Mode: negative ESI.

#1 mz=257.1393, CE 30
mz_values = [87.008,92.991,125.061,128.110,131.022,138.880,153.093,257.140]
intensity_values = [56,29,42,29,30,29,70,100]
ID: Tentative composition C13H21O5-. Confidence 0.80. The spectrum may be mixed. RT 5.1 min.
Assigned peaks: m/z 87.008 C3H3O3- | m/z 125.061 C7H9O2- | m/z 153.093 C9H13O2- | m/z 257.140 C13H21O5- precursor

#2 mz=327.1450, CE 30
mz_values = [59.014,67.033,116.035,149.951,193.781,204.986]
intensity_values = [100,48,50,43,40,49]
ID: Tentative composition C16H23O7-. A better scan would help confirm this. The spectrum may be mixed. RT 5.1 min.

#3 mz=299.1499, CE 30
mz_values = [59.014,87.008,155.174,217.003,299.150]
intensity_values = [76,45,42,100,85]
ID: Tentative composition C15H23O6-. A better scan would help confirm this. The spectrum may be mixed. RT 5.1 min.

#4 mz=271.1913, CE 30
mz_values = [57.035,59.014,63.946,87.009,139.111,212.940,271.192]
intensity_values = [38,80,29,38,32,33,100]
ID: Tentative composition C15H27O4-. Confidence 0.79. The spectrum may be mixed. RT 5.1 min.
Assigned peaks: m/z 57.035 C3H5O- | m/z 59.014 C2H3O2- | m/z 87.009 C3H3O3- | m/z 271.192 C15H27O4- precursor

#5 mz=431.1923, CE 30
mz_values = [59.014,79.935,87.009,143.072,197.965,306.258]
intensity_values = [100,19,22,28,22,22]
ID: Tentative composition C20H31O10-. Confidence 0.69. The spectrum may be mixed. RT 5.1 min.
Assigned peaks: m/z 59.014 C2H3O2- | m/z 87.009 C3H3O3- | m/z 143.072 C7H11O3-

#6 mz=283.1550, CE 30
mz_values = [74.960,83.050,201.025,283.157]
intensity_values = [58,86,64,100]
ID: Tentative composition C15H23O5-. The spectrum may be mixed. RT 5.1 min.

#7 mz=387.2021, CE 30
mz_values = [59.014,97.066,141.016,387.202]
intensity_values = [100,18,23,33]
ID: The ion is C19H31O8-. A better scan would help confirm this. Confidence 0.97. The spectrum may be mixed. RT 5.1 min.
Assigned peaks: m/z 59.014 C2H3O2- | m/z 97.066 C6H9O- | m/z 387.202 C19H31O8- precursor

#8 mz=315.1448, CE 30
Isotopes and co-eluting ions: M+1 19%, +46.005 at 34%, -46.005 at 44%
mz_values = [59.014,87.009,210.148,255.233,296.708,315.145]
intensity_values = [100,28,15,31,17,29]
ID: The ion is C15H23O7-. A better scan would help confirm this. Confidence 0.93. RT 5.1 min.
Assigned peaks: m/z 59.014 C2H3O2- | m/z 87.009 C3H3O3- | m/z 315.145 C15H23O7- precursor

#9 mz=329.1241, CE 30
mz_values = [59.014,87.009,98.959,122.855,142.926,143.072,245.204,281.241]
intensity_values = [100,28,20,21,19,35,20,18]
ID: Tentative composition C15H21O8-. A better scan would help confirm this. Confidence 0.86. The spectrum may be mixed. RT 5.1 min.
Assigned peaks: m/z 59.014 C2H3O2- | m/z 87.009 C3H3O3- | m/z 143.072 C7H11O3-

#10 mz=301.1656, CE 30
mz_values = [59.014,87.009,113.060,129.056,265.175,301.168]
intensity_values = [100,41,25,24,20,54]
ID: Ranked ion formulas (unconfirmed): C15H25O6- 0.84. Assuming C15H25O6-: main product ions: 129.056 C6H9O3-, 113.060 C6H9O2-, 87.009 C3H3O3-, 59.014 C2H3O2-. The spectrum may be mixed. RT 5.1 min.

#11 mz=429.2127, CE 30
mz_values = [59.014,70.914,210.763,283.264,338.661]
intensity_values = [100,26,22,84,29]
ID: Tentative composition C21H33O9-. A better scan would help confirm this. Much of the strong signal is not assigned to this ion. The spectrum may be mixed. RT 5.1 min.

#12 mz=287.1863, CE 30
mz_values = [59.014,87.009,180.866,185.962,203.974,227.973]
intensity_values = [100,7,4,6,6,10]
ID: Tentative composition C15H27O5-. Another ion of the same compound would help confirm this. Confidence 0.63. The spectrum may be mixed. RT 5.1 min.
Assigned peaks: m/z 59.014 C2H3O2- | m/z 87.009 C3H3O3-

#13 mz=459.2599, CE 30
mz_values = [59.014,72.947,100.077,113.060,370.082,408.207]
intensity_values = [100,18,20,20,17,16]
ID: Tentative composition C23H39O9-. A better scan would help confirm this. Confidence 0.88. The spectrum may be mixed. RT 5.1 min.
Assigned peaks: m/z 59.014 C2H3O2- | m/z 113.060 C6H9O2-

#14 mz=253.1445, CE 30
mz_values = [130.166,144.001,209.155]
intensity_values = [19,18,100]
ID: Tentative composition C14H21O4-. Confidence 0.68. The spectrum may be mixed. RT 5.1 min.
Ranked candidates for C14H22O4 [M-H]-: C=C1C(=O)OC(CCCCCCCC)C1C(=O)O: 0.26 | something else: 0.74
Assigned peaks: m/z 209.155 C13H21O2- (CO2 lost)

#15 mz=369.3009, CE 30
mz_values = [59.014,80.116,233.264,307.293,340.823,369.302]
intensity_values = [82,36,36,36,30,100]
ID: Tentative composition C22H41O4-. The spectrum may be mixed. RT 5.1 min.

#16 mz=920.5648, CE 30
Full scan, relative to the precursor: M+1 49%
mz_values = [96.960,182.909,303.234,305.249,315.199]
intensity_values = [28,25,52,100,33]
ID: Tentatively the lipid PS 42:7 (C48H80NO10P, [M+CH3COO]-). Confidence 0.62. RT 5.1 min.
Assigned peaks: m/z 305.249 C20H33O2- | m/z 315.199 C23H25N-•

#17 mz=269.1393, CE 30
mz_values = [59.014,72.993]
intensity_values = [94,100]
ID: The ion is C14H21O5-. A better scan would help confirm this. Confidence 0.94. The spectrum may be mixed. RT 5.1 min.
Assigned peaks: m/z 59.014 C2H3O2- | m/z 72.993 C2HO3-

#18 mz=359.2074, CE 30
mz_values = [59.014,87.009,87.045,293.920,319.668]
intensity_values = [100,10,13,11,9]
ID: The ion is C18H31O7-. A better scan would help confirm this. Confidence 0.95. The spectrum may be mixed. RT 5.1 min.
Assigned peaks: m/z 59.014 C2H3O2- | m/z 87.009 C3H3O3- | m/z 87.045 C4H7O2-

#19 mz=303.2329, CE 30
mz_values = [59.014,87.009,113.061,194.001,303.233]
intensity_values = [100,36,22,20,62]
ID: Ion C20H31O2-, likely [M-H]- of C20H32O2; structure open. A better scan would help confirm this. Confidence 0.71. The spectrum may be mixed. RT 5.1 min.
Assigned peaks: m/z 59.014 C2H3O2- | m/z 113.061 C6H9O2- | m/z 303.233 C20H31O2- precursor

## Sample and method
Organism: Caenorhabditis elegans
Instrument: Thermo Orbitrap ID-X Tribrid
Time: day 1 adult
Medium: NGM plates with OP50, 51 mM NaCl
Method: negative mode lipidomics, C18
Genotype: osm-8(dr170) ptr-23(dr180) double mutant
Material: whole worms (day 1 adults)
This injection: sample source: C.Elegans tissue
Title: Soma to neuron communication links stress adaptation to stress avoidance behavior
